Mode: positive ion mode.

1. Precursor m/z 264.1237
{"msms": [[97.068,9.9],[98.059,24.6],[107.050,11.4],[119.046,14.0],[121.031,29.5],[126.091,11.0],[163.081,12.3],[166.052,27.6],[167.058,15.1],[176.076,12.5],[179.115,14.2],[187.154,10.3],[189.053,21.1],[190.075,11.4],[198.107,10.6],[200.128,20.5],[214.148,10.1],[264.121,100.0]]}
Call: By mass alone: 126.091 C7H12NO+. Retention time: 2.9 min.

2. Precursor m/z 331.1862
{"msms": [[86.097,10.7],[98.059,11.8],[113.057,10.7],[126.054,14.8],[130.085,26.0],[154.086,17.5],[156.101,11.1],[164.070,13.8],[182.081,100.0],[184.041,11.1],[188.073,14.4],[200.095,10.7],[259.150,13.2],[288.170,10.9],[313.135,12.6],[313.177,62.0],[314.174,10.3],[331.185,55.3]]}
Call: Best ion formula, uncertain: C15H27N2O6+. Retention time: 3.0 min.

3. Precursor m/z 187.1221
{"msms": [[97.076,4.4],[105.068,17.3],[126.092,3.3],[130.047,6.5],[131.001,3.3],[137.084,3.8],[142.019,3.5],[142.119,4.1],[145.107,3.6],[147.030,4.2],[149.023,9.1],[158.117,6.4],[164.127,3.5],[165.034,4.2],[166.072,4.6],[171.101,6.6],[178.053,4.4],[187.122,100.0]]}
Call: By mass alone: 97.076 C5H9N2+. Retention time: 3.0 min.

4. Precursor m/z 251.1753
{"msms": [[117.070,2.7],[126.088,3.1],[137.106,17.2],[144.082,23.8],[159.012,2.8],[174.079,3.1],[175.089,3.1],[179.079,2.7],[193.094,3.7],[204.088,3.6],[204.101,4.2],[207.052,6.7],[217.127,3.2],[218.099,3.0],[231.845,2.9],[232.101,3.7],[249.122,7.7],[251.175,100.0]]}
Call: Best ion formula, uncertain: C14H23N2O2+. Retention time: 3.0 min.

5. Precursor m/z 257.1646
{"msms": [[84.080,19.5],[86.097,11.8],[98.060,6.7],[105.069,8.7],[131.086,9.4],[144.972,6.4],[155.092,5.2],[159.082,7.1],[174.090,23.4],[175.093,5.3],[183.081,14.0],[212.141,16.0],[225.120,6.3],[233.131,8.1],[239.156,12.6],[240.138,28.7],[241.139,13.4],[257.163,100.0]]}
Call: Likely formula C16H20N2O ([M+H]+, ion C16H21N2O+). Retention time: 3.0 min.

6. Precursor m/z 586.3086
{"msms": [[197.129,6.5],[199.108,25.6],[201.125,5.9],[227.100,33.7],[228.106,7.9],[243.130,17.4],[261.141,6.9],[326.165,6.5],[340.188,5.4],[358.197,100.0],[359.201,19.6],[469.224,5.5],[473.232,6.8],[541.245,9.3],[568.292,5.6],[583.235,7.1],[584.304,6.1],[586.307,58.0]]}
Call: Best ion formula, uncertain: C26H44N5O10+. Retention time: 3.0 min.
Candidates for C26H43N5O10 [M+H]+, with the chance of each: CC(C)CC(NC(=O)C(CCC(=O)O)NC(=O)C1CCCN1C(=O)C(CCC(=O)O)NC(=O)C(N)C(C)C)C(=O)O (in silico), p=6%; CCC(C)C(NC(=O)C(N)CC(=O)O)C(=O)N1CCCC1C(=O)NC(CCC(=O)O)C(=O)NC(CC(C)C)C(=O)O (in silico), p=5%; none of these, p=89%
Annotated peaks: m/z 199.108 C9H15N2O3+; m/z 326.165 C10H24N5O7+; m/z 586.307 precursor

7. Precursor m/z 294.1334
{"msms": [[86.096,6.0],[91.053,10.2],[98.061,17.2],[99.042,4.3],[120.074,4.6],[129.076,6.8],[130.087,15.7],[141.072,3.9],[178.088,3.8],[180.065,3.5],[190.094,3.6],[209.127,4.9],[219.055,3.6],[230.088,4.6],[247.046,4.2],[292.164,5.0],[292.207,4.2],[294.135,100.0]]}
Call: Neutral losses: C8H13NO5 to 91.053. By mass alone: 86.096 C5H12N+. Possible markers: 86.096 (leucine or isoleucine immonium). Retention time: 3.0 min.

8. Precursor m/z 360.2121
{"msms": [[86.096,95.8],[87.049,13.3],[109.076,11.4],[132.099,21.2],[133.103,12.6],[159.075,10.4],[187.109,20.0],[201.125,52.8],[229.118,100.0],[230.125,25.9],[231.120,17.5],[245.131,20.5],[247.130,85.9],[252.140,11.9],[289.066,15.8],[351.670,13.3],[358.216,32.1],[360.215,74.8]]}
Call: By mass alone: 109.076 C6H9N2+, 86.096 C5H12N+. Possible markers: 86.096 (leucine or isoleucine immonium). Retention time: 3.0 min.

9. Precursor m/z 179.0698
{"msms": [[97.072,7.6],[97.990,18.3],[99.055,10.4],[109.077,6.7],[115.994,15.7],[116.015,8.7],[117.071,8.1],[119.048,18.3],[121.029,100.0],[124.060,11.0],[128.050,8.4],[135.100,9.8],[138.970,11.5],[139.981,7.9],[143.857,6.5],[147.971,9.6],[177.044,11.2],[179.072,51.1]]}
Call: Neutral losses: C2H4O2 to 119.048. By mass alone: 99.055 C4H7N2O+. Retention time: 3.0 min.

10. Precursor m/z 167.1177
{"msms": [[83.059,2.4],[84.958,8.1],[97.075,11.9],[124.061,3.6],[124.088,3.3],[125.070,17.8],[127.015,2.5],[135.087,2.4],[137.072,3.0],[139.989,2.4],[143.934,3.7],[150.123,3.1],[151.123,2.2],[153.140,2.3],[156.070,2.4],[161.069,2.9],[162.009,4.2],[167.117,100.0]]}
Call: Likely formula C9H14N2O ([M+H]+, ion C9H15N2O+). Retention time: 3.1 min.

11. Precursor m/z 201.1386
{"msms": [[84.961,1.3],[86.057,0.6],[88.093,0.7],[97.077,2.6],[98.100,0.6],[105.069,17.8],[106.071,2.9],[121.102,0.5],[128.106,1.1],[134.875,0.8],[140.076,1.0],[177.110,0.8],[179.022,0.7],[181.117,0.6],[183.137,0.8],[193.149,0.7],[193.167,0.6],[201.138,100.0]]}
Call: By mass alone: 105.069 C8H9+. Tentative formulas, best first: C13H17N2+ 0.13. Retention time: 3.1 min.

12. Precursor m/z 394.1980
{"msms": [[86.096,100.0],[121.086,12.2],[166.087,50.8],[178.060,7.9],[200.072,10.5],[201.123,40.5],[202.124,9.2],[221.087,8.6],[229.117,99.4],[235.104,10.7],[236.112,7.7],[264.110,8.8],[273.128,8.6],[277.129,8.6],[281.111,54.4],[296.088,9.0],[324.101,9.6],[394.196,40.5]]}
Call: Likely formula C19H27N3O6 ([M+H]+, ion C19H28N3O6+). Retention time: 3.1 min.
Candidates for C19H27N3O6 [M+H]+, with the chance of each: Ile-Asp-Phe, CCC(C)C(N)C(=O)NC(CC(=O)O)C(=O)NC(Cc1ccccc1)C(=O)O, p=7%; Leu-Asp-Phe, CC(C)CC(N)C(=O)NC(CC(=O)O)C(=O)NC(Cc1ccccc1)C(=O)O, p=7%; none of these, p=86%
Annotated peaks: m/z 86.096 C5H12N+; m/z 121.086 C5H13O3+; m/z 166.087 C9H12NO2+; m/z 178.060 C8H8N3O2+; m/z 201.123 C9H17N2O3+; m/z 229.117 C10H17N2O4+; m/z 236.112 C9H18NO6+; m/z 281.111 C13H17N2O5+; m/z 296.088 C12H14N3O6+; m/z 394.196 precursor

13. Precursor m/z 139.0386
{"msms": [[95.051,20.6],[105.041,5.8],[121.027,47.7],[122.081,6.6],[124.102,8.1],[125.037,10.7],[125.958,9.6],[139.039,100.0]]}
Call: Neutral losses: H2O to 121.027. Retention time: 3.1 min.

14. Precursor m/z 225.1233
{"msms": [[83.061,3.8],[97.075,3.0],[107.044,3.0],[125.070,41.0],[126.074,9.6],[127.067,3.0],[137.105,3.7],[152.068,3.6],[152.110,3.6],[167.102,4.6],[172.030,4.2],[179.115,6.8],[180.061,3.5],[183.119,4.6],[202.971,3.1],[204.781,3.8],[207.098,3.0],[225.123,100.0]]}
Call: Best ion formula, uncertain: C11H17N2O3+. Retention time: 3.2 min.
Annotated peaks: m/z 83.061 C4H7N2+; m/z 107.044 C2H7N2O3+; m/z 125.070 C6H9N2O+; m/z 225.123 precursor

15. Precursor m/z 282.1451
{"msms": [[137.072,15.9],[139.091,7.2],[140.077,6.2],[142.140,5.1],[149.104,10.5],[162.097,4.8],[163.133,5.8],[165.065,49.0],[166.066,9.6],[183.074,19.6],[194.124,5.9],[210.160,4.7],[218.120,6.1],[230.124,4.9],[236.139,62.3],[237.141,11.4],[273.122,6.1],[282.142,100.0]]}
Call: Neutral losses: CH2O2 to 236.139. By mass alone: 163.133 C8H19O3+. Retention time: 3.2 min.

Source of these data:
Organism or sample type: Homo sapiens
Mass spectrometer: maXis
Study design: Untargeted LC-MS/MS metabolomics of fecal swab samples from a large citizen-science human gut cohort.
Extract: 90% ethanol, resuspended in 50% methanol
Material: feces
Clinical group: unhealthy (not otherwise specified)
Study: AmericanGut3K dataset
